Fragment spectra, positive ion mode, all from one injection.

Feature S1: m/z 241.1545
84.0811 13 C5H10N+
110.0713 21
123.0800 8 C8H11O+
132.0109 9
136.0755 13 C8H10NO+
156.0768 10
162.0552 13
179.0559 23
196.0964 9 C10H14NO3+ loss of C2H7N
241.1547 100 C12H21N2O3+ (precursor)
Annotation?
Ion formula C12H21N2O3+; adduct and structure open. This scan alone may not settle the call. (p = 0.93). RT 0.5 min.

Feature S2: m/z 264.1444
114.0664 11
123.0813 12 C8H11O+
131.0578 17
135.0284 12 C4H7O5+
136.0621 22
150.0591 15
152.0562 59 C4H10NO5+
182.1178 23 C10H16NO2+ loss of CH6O4
200.1286 100 C10H18NO3+ loss of CH2O2 + H2O
228.1226 13 C11H18NO4+ loss of 2 H2O
Best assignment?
Ion C11H22NO6+, likely [M+H]+ of C11H21NO6; structure open. Likely class: Carboxylic acids and derivatives. This scan alone may not settle the call. (p = 0.89). RT 0.5 min.
Chance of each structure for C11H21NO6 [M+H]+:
- 15% CC(C)CC(NCC(=O)C(O)C(O)CO)C(=O)O
- 13% CC(C)CC(NCC1(O)OCC(O)C1O)C(=O)O (in silico)
- 72% none of these

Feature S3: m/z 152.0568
78.0343 10
92.0493 9
107.0350 8 C4H3N4+ loss of CH3NO
108.0453 27
110.0342 51 C4H4N3O+ loss of CH2N2
135.0302 100 C5H3N4O+ loss of NH3
136.0158 10
136.0396 29
150.0910 14
152.0568 29 C5H6N5O+ (precursor)
Which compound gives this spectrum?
Ion formula C5H6N5O+; adduct and structure open. This scan alone may not settle the call. (p = 0.96). RT 0.6 min.

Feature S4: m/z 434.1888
127.0874 9 C6H11N2O+
137.0464 80
169.0969 43 C8H13N2O2+
201.0694 36
240.1702 13 C12H22N3O2+
289.1698 11 C12H25N4O2S+
323.1569 29 C12H27N4O2S2+
392.1812 14
416.1819 16
434.1879 100 C17H32N5O4S2+ (precursor)
What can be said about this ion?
Ion C17H32N5O4S2+, likely [M+H]+ of C17H31N5O4S2; structure open. This scan alone may not settle the call. (p = 0.79). RT 0.6 min.

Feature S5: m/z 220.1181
86.0964 30 C5H12N+
90.0557 28 C3H8NO2+
95.0498 31 C6H7O+
98.0236 43 C4H4NO2+
124.0755 100 C7H10NO+ loss of C2H8O4
130.0647 31 C9H8N+ loss of H10O5
142.0863 22 C7H12NO2+ loss of C2H6O3
158.0599 20
184.0969 22 C9H14NO3+ loss of 2 H2O
202.1062 28 C9H16NO4+ loss of H2O
Best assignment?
[M+H]+ of C9H17NO5, probably pantothenic acid, CC(C)(CO)C(O)C(=O)NCCC(=O)O. (p = 0.78). RT 0.8 min.
Chance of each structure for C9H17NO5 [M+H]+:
- 78% pantothenic acid, CC(C)(CO)C(O)C(=O)NCCC(=O)O
- 3% 3-[(3,5-dihydroxy-3-methylpentanoyl)amino]propanoic acid, CC(O)(CCO)CC(=O)NCCC(=O)O
- 19% none of these

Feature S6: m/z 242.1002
84.0452 10 C4H6NO+
84.0829 8
110.0244 18 C5H4NO2+
114.0673 19
125.0707 8
127.0505 100
162.0532 9
181.0979 26
240.1018 9
242.0988 11 C9H17NNaO5+ (precursor)
Identity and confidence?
[M+Na]+ of C9H17NO5, probably pantothenic acid, CC(C)(CO)C(O)C(=O)NCCC(=O)O. This ion alone may not settle the call. (p = 0.74). RT 0.8 min.

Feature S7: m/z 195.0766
65.0407 3
84.0808 4
92.0499 41 C6H6N+
107.0501 8 C7H7O+ loss of C2H4N2O2
120.0444 100 C7H6NO+ loss of C2H5NO2
121.0296 37
122.0319 5
135.0446 6 C8H7O2+ loss of CH4N2O
135.0914 4
150.0919 9
Annotation?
[M+H]+ of C9H10N2O3, probably 4-Aminohippuric acid, Nc1ccc(C(=O)NCC(=O)O)cc1. Likely class: Benzene and substituted derivatives. (p = 0.80). RT 1.0 min.
Chance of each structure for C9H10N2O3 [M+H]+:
- 80% 4-Aminohippuric acid, Nc1ccc(C(=O)NCC(=O)O)cc1
- 20% none of these

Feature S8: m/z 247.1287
84.0814 6 C5H10N+
86.0962 10 C5H12N+
91.0552 8 C7H7+
107.0497 4 C7H7O+
116.0712 8 C5H10NO2+
119.0508 13
123.0430 8
137.0563 6 C3H9N2O4+
165.0545 100 C9H9O3+ loss of CH10N2O2
166.0572 11
Which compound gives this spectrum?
Tentative composition C10H19N2O5+. This scan alone may not settle the call. (p = 0.66). RT 1.0 min.
Chance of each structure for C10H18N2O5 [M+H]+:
- 14% aspartylleucine, CC(C)CC(NC(=O)C(N)CC(=O)O)C(=O)O
- 5% Asp-Ile, CCC(C)C(NC(=O)C(N)CC(=O)O)C(=O)O
- 3% 2-[(2-amino-3-carboxypropanoyl)amino]hexanoic acid, CCCCC(NC(=O)C(N)CC(=O)O)C(=O)O
- 3% Leu-Asp, CC(C)CC(N)C(=O)NC(CC(=O)O)C(=O)O
- 75% none of these

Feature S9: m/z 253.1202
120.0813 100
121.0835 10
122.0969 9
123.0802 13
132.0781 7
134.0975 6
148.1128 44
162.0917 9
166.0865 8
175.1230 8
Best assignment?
By mass alone: 122.0969 C8H12N+. Candidate ion formulas, none certain: C12H18ClN4+ (score 0.14, explains 61%). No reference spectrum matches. RT 1.2 min.

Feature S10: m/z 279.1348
91.0547 18 C7H7+
100.0766 32 C5H10NO+
116.0700 21 C5H10NO2+
118.0859 19 C5H12NO2+
119.0480 19 C8H7O+
120.0825 16
123.0804 60 C8H11O+
136.0751 100 C8H10NO+
137.0782 12
200.0705 11 C12H10NO2+ loss of C2H9NO2
What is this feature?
Tentatively tyrosyl-proline, NC(Cc1ccc(O)cc1)C(=O)N1CCCC1C(=O)O or a related isomer (C14H18N2O4, [M+H]+). This scan alone may not settle the call. (p = 0.58). RT 1.3 min.
Chance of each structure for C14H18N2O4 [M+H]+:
- 34% tyrosyl-proline, NC(Cc1ccc(O)cc1)C(=O)N1CCCC1C(=O)O
- 66% none of these

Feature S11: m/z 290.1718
86.0973 14 C5H12N+
131.0819 53 C5H11N2O2+
132.1020 16 C6H14NO2+
134.0598 5 C8H8NO+
144.0447 6 C9H6NO+
159.0790 5 C11H11O+
162.0552 100 C9H8NO2+
163.0591 10
203.1402 7
242.0121 17
Which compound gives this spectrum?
Ion C12H24N3O5+, likely [M+H]+ of C12H23N3O5; structure open. (p = 0.80). RT 1.3 min.
Chance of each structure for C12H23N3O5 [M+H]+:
- 6% Ser-Ala-Ile, CCC(C)C(NC(=O)C(C)NC(=O)C(N)CO)C(=O)O
- 5% Ser-Ala-Leu, CC(C)CC(NC(=O)C(C)NC(=O)C(N)CO)C(=O)O
- 89% none of these

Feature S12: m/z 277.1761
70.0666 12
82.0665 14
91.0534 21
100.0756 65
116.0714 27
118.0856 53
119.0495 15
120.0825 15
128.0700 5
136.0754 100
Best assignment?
By mass alone: 118.0856 C5H12NO2+, 116.0714 C5H10NO2+. Formula: undetermined. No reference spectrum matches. RT 1.4 min.

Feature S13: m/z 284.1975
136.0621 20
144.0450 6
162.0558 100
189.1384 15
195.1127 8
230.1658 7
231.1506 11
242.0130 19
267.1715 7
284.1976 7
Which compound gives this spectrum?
Tentative composition C14H26N3O3+. This scan alone may not settle the call. Much of the strong signal is not assigned to this ion. RT 1.5 min.

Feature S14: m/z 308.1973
110.0695 11 C5H8N3+
123.0800 11 C8H11O+
137.1079 52 C8H13N2+
138.1134 12
163.0560 13
221.1654 35 C13H21N2O+ loss of C3H5NO2
262.1969 18
264.2073 34 C15H26N3O+ loss of CO2
266.1842 25 C14H24N3O2+ loss of C2H2O
308.1973 100 C16H26N3O3+ (precursor)
What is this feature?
Ion C16H26N3O3+, likely [M+H]+ of C16H25N3O3; structure open. This scan alone may not settle the call. (p = 0.72). RT 1.6 min.

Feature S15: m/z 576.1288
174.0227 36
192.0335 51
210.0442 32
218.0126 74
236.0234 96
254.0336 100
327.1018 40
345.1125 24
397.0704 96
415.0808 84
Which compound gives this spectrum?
Candidate ion formulas, none certain: C30H26NO9S+ (score 0.16, explains 100%). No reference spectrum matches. RT 2.1 min.

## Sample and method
Source: Mus musculus
Acquired on: maXis
Preparation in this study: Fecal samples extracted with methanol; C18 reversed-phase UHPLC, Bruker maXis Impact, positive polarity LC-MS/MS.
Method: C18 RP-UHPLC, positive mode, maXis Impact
Material: feces
Extract: methanol
Title: SEED Mouse Fecal
